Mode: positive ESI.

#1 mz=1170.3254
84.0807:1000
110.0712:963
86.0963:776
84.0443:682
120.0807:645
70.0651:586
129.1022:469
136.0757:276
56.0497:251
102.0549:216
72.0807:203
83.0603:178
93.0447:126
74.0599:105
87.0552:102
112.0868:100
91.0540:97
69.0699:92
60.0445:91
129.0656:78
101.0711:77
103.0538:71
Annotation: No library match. No formula scored well. By mass alone: 136.0757 C8H10NO+, 129.0656 C5H9N2O2+, 112.0868 C5H10N3+, 110.0712 C5H8N3+, 103.0538 C8H7+, 102.0549 C4H8NO2+, 101.0711 C4H9N2O+, 93.0447 C5H5N2+, 91.0540 C7H7+, 87.0552 C3H7N2O+, 86.0963 C5H12N+, 84.0807 C5H10N+, 84.0443 C4H6NO+, 83.0603 C4H7N2+, 74.0599 C3H8NO+, 72.0807 C4H10N+, 70.0651 C4H8N+, 69.0699 C5H9+, 60.0445 C2H6NO+, 56.0497 C3H6N+. Eluted at 288 s.

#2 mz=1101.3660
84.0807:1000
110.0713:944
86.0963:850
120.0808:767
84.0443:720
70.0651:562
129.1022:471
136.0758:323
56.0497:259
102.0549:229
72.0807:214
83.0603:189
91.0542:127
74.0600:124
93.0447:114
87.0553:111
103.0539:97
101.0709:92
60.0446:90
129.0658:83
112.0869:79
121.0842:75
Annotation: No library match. No formula scored well. By mass alone: 136.0758 C8H10NO+, 129.0658 C5H9N2O2+, 112.0869 C5H10N3+, 110.0713 C5H8N3+, 103.0539 C8H7+, 102.0549 C4H8NO2+, 101.0709 C4H9N2O+, 93.0447 C5H5N2+, 91.0542 C7H7+, 87.0553 C3H7N2O+, 86.0963 C5H12N+, 84.0807 C5H10N+, 84.0443 C4H6NO+, 83.0603 C4H7N2+, 74.0600 C3H8NO+, 72.0807 C4H10N+, 70.0651 C4H8N+, 60.0446 C2H6NO+, 56.0497 C3H6N+. Eluted at 288 s.

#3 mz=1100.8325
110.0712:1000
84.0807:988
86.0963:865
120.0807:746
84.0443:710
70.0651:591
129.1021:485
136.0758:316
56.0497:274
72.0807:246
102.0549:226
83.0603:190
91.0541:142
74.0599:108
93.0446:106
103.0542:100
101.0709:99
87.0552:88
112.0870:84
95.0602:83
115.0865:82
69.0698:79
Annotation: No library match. No formula scored well. By mass alone: 136.0758 C8H10NO+, 115.0865 C5H11N2O+, 112.0870 C5H10N3+, 110.0712 C5H8N3+, 103.0542 C8H7+, 102.0549 C4H8NO2+, 101.0709 C4H9N2O+, 95.0602 C5H7N2+, 93.0446 C5H5N2+, 91.0541 C7H7+, 87.0552 C3H7N2O+, 86.0963 C5H12N+, 84.0807 C5H10N+, 84.0443 C4H6NO+, 83.0603 C4H7N2+, 74.0599 C3H8NO+, 72.0807 C4H10N+, 70.0651 C4H8N+, 69.0698 C5H9+, 56.0497 C3H6N+. Eluted at 288 s.

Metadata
Sample origin: Mus musculus
Mass spectrometer: Q Exactive
Study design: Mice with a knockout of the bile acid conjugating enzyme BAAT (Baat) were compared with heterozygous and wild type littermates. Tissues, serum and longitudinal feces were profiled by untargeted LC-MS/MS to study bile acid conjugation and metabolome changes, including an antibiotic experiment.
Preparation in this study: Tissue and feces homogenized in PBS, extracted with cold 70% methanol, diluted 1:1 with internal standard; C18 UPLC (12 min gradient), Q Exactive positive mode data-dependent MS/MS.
Run details: genotype: Baat knockout; material: liver; extract: 70% methanol
Study: BAAT knockout mouse metabolome
